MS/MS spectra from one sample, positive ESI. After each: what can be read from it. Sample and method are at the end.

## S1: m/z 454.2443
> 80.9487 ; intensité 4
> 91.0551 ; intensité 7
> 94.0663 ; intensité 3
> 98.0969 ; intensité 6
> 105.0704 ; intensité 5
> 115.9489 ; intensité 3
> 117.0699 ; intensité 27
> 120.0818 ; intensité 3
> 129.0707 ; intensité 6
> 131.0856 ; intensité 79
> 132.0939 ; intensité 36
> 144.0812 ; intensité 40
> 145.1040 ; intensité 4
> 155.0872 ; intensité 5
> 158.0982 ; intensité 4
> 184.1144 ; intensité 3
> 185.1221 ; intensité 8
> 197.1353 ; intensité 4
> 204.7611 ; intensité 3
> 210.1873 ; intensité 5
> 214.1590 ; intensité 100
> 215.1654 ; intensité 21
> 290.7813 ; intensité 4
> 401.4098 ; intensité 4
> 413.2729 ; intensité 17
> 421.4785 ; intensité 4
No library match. No formula scored well. Small ions: 144.0812 C10H10N+, 131.0856 C10H11+, 129.0707 C10H9+, 117.0699 C9H9+, 105.0704 C8H9+, 98.0969 C6H12N+. Elutes at 283 s.

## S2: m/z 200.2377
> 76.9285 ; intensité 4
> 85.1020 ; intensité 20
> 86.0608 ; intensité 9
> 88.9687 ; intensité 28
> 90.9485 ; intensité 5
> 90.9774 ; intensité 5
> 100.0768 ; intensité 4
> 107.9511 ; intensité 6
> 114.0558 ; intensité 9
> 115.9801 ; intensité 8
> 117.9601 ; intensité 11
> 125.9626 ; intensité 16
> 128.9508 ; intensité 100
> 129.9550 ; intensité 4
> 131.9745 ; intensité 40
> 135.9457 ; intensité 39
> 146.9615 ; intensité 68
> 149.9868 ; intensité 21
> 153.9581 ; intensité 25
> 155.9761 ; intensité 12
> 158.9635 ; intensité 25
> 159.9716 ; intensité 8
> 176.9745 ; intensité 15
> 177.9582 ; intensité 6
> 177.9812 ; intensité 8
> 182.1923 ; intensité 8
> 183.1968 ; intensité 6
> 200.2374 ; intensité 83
Ion formula probably C13H30N+. A better scan would help confirm this. Some main peaks are unassigned, so the spectrum may be mixed. Elutes at 286 s.

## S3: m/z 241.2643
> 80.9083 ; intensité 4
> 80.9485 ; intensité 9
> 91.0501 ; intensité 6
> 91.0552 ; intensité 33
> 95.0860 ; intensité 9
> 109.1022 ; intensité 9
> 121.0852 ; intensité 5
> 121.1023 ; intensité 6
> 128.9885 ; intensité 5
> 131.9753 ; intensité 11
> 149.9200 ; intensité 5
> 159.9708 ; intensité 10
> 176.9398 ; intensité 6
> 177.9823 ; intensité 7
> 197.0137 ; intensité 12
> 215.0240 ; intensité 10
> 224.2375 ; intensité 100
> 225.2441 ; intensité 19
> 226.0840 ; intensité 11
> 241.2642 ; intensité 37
Ion formula probably C15H33N2+. Estimated probability 0.79. Elutes at 267 s.
Fragment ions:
  95.0860 C7H11+
  224.2375 C15H30N+ (loss of NH3)
  241.2642 C15H33N2+ precursor

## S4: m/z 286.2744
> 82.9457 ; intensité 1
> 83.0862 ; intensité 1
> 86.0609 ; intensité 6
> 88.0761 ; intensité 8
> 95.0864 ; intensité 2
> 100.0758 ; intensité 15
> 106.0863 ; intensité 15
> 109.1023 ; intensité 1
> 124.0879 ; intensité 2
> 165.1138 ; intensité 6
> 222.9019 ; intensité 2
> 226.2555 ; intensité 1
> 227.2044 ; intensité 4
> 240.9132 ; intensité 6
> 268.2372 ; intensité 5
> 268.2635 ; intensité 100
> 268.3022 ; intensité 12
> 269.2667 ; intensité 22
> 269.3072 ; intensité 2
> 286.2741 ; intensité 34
C17H36NO2+; most likely C17H35NO2 as [M+H]+. No structure assigned. A better scan would help confirm this. Estimated probability 0.87. Elutes at 287 s.
Fragment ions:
  86.0609 C4H8NO+
  88.0761 C4H10NO+
  100.0758 C5H10NO+
  106.0863 C4H12NO2+
  268.2635 C17H34NO+ (loss of H2O)
  286.2741 C17H36NO2+ precursor

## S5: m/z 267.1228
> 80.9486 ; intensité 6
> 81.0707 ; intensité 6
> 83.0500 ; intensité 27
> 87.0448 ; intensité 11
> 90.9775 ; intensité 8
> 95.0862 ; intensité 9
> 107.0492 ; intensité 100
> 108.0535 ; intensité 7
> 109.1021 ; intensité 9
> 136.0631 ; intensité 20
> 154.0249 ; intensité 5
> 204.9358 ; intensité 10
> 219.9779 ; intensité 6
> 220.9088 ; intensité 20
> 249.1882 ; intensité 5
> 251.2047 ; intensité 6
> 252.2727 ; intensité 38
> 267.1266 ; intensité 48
C14H19O5+; most likely C14H18O5 as [M+H]+. No structure assigned. Estimated probability 0.73. Elutes at 277 s.
Fragment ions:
  81.0707 C6H9+
  83.0500 C5H7O+
  87.0448 C4H7O2+
  95.0862 C7H11+
  107.0492 C7H7O+
  109.1021 C8H13+

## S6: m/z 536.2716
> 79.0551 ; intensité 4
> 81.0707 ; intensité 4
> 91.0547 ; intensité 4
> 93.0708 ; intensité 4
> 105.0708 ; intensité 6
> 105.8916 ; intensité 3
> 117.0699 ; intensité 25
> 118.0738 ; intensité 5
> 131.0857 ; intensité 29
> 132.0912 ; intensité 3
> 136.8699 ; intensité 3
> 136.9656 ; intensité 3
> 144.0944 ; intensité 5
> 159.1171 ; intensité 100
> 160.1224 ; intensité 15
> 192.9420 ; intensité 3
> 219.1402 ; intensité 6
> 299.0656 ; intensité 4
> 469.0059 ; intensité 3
Ion formula probably C24H42NO12+. A better scan would help confirm this. Estimated probability 0.71. Elutes at 267 s.
Fragment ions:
  81.0707 C6H9+
  91.0547 C7H7+
  93.0708 C7H9+
  105.0708 C8H9+
  117.0699 C9H9+
  131.0857 C10H11+
  159.1171 C12H15+

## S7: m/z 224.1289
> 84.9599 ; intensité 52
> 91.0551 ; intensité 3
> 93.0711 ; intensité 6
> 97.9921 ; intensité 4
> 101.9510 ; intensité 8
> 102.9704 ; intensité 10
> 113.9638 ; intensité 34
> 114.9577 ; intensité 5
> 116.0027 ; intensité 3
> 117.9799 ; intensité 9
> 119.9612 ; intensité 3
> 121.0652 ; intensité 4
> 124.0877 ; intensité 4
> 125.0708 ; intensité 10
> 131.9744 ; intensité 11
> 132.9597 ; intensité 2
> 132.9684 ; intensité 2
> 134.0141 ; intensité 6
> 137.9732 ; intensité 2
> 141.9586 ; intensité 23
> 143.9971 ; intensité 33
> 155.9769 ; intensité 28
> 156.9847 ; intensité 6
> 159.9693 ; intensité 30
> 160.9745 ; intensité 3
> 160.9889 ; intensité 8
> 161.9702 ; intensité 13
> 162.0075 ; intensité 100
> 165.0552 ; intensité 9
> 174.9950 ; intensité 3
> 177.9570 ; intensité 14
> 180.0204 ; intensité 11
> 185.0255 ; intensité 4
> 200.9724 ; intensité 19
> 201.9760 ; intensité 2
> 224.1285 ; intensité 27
Ion formula probably C12H18NO3+. This spectrum alone may not be enough to confirm it. Some main peaks are unassigned, so the spectrum may be mixed. Elutes at 274 s.

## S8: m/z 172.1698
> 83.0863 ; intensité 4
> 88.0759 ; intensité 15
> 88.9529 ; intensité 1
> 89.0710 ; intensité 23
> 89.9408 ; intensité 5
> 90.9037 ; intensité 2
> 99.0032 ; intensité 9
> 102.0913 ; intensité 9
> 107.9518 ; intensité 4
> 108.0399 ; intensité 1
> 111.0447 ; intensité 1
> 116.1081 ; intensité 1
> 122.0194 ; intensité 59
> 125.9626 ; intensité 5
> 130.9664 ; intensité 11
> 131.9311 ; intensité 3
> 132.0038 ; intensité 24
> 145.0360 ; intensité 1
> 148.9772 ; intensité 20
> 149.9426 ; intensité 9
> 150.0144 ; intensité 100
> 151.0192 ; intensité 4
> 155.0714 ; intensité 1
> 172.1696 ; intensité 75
C10H22NO+; most likely C10H21NO as [M+H]+. No structure assigned. Some main peaks are unassigned, so the spectrum may be mixed. Elutes at 266 s.

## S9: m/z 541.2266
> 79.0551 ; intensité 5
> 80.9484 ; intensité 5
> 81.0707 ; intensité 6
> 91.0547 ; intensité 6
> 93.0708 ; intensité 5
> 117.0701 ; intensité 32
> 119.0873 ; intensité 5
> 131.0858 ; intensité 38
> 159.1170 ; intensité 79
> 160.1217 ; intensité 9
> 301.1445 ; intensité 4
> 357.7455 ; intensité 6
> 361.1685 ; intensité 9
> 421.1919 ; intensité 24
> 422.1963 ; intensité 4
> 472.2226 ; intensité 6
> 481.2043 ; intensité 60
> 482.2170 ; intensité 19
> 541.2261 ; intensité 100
Ion formula probably C24H38NaO12+. Estimated probability 0.61. Elutes at 266 s.
Fragment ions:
  79.0551 C6H7+
  81.0707 C6H9+
  91.0547 C7H7+
  93.0708 C7H9+
  117.0701 C9H9+
  131.0858 C10H11+
  159.1170 C12H15+
  481.2043 C22H34NaO10+ (loss of C2H4O2)
  482.2170 C24H34O10+•
  541.2261 C24H38NaO12+ precursor

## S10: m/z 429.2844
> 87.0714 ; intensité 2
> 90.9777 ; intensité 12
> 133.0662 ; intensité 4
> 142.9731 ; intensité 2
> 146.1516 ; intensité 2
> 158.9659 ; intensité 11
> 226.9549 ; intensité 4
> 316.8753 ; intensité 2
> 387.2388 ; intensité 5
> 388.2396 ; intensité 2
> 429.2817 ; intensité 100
Ion formula probably C21H42NaO7+. Another ion of the same compound would help confirm this. Elutes at 268 s.

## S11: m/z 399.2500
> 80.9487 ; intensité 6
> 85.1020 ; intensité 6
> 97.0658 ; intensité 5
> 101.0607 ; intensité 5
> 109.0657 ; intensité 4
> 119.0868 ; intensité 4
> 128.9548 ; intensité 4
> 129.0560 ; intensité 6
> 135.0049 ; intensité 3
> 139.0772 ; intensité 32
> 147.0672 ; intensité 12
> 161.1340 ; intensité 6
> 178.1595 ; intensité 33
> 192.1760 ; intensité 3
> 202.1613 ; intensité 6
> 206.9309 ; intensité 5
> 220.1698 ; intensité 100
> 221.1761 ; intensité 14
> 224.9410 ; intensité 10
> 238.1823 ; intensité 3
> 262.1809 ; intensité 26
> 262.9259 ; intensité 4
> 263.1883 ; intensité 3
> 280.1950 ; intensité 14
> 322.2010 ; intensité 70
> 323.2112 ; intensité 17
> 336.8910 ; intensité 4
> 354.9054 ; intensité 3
Ion formula probably C20H35N2O6+. Another ion of the same compound would help confirm this. Estimated probability 0.62. Elutes at 263 s.
Fragment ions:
  85.1020 C6H13+
  97.0658 C6H9O+
  101.0607 C5H9O2+
  109.0657 C7H9O+
  147.0672 C9H9NO+•
  178.1595 C12H20N+
  220.1698 C14H22NO+
  262.1809 C16H24NO2+
  322.2010 C18H28NO4+ (loss of C2H7NO2)

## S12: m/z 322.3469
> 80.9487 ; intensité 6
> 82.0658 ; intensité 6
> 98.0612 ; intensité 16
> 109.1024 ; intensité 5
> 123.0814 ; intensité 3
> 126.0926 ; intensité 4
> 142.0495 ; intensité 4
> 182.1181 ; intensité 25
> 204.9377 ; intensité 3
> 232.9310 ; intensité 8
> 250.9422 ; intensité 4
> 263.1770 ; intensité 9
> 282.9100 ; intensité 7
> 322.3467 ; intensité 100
Composition C22H44N+; not identified further. Another ion of the same compound would help confirm this. Elutes at 287 s.

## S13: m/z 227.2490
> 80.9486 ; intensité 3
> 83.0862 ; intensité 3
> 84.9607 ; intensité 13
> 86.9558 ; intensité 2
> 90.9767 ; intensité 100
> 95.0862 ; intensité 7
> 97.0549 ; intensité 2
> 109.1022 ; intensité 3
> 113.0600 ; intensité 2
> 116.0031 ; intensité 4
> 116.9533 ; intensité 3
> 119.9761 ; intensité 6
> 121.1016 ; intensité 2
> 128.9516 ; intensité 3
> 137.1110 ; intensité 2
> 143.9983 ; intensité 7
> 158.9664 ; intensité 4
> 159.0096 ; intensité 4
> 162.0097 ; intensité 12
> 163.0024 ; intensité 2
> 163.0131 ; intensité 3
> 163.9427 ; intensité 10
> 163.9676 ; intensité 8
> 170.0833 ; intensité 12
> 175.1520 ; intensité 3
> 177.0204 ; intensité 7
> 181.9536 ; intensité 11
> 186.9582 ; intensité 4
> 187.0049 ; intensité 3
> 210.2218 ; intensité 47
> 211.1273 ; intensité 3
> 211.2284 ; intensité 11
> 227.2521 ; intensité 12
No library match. No formula scored well. Neutral losses: NH3 to 210.2218. Elutes at 273 s.

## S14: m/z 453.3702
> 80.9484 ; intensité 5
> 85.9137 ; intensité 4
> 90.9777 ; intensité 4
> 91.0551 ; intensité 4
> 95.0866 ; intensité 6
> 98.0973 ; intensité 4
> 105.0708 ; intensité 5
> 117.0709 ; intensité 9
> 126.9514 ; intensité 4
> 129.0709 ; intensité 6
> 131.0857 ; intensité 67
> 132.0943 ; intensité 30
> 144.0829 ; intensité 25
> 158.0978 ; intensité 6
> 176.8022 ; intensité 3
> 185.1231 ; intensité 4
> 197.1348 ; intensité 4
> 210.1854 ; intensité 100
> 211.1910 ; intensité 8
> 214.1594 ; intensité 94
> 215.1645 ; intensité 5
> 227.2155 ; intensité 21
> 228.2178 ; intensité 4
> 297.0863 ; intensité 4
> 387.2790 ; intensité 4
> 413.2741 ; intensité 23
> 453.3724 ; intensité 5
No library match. Formula candidates: C26H49N2O4+ (score 0.13, explains 39%). Small ions: 131.0857 C10H11+. Elutes at 281 s.

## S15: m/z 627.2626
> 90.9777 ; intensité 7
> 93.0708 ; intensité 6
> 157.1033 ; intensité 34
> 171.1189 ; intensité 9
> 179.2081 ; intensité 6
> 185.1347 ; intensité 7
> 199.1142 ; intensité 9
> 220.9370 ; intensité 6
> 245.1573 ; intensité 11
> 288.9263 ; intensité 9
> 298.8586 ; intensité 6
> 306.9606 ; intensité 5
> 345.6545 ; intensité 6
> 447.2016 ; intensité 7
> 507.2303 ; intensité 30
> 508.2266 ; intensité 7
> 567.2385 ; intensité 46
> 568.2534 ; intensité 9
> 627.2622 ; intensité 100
Ion formula probably C28H44NaO14+. Another ion of the same compound would help confirm this. Elutes at 285 s.

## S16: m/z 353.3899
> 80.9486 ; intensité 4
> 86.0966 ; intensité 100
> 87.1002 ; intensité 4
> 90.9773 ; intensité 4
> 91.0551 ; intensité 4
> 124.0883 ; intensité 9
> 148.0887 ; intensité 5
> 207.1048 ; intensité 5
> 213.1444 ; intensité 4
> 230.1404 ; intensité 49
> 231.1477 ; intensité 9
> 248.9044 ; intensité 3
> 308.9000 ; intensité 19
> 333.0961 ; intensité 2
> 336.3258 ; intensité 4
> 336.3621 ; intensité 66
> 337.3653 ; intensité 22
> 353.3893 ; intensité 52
C23H49N2+; most likely C23H48N2 as [M+H]+. No structure assigned. Estimated probability 0.79. Elutes at 281 s.
Fragment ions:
  86.0966 C5H12N+
  336.3621 C23H46N+ (loss of NH3)
  353.3893 C23H49N2+ precursor
Ranked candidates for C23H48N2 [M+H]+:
  N'-[(Z)-octadec-9-enyl]pentane-1,5-diamine, CCCCCCCCC=CCCCCCCCCNCCCCCN (0.29)
  not listed (0.71)

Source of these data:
Organism: Zea mays with Bacillus subtilis
Instrument: Q-Exactive
Study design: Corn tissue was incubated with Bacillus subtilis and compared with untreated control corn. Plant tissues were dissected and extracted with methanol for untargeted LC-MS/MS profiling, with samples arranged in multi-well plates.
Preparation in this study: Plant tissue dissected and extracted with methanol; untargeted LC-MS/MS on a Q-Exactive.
This injection: material: corn plant tissue; extract: methanol; treatment: Bacillus subtilis inoculation
Data set: Corn-Bacillus Interaction V
